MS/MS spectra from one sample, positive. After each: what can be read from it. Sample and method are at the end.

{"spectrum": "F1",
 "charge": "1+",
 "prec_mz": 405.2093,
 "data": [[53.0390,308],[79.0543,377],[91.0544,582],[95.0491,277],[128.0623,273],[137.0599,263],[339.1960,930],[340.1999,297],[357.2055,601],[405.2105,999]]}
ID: Precursor loses CH4S to 357.2055. Tentative formulas, best first: C23H33O4S+, score 0.79. Assuming C23H33O4S+: peaks explained: 357.2055 C22H29O4+, 339.1960 C22H27O3+, 137.0599 C8H9O2+, 95.0491 C6H7O+, 91.0544 C7H7+, 79.0543 C6H7+, 53.0390 C4H5+. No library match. Retention time: 9.5 min.

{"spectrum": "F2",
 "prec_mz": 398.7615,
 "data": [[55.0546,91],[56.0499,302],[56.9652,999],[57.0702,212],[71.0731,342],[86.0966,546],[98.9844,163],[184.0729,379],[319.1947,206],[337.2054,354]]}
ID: Small ions: 86.0966 C5H12N+, 57.0702 C4H9+, 56.0499 C3H6N+, 55.0546 C4H7+. No formula scored well. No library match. Retention time: 10.5 min.

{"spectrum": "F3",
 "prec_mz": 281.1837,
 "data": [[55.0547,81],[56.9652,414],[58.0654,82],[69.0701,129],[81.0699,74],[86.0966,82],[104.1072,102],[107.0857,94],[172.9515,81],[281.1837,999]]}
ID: Small ions: 104.1072 C5H14NO+, 86.0966 C5H12N+, 81.0699 C6H9+, 69.0701 C5H9+, 58.0654 C3H8N+, 55.0547 C4H7+. No formula scored well. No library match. Retention time: 11.1 min.

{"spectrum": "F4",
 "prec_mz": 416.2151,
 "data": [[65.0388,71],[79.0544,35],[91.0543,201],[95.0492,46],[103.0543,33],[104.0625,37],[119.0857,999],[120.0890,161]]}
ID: Small ions: 119.0857 C9H11+, 91.0543 C7H7+, 65.0388 C5H5+. No formula scored well. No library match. Retention time: 11.5 min.

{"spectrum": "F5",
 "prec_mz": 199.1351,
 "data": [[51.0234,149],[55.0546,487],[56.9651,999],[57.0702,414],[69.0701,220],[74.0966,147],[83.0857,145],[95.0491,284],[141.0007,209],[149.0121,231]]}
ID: Small ions: 57.0702 C4H9+, 55.0546 C4H7+, 51.0234 C4H3+. No formula scored well. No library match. Retention time: 12.7 min.

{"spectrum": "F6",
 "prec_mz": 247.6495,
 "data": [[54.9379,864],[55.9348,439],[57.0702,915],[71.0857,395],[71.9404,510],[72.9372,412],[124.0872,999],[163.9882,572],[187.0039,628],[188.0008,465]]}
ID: No formula scored well. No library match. Retention time: 12.7 min.

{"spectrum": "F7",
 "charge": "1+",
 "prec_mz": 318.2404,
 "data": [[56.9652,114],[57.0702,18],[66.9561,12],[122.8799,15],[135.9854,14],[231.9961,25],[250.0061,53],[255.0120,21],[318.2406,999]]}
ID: Composition C18H33NNaO2+; not identified further. This ion alone may not settle the call. Retention time: 13.1 min.

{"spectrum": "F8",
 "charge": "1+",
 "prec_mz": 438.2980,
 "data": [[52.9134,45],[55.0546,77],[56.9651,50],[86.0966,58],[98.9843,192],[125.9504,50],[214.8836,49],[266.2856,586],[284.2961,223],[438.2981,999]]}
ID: Composition C21H45NO6P+; not identified further. Retention time: 13.5 min.

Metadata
Organism: Homo sapiens
Acquired on: Q Exactive
Sample: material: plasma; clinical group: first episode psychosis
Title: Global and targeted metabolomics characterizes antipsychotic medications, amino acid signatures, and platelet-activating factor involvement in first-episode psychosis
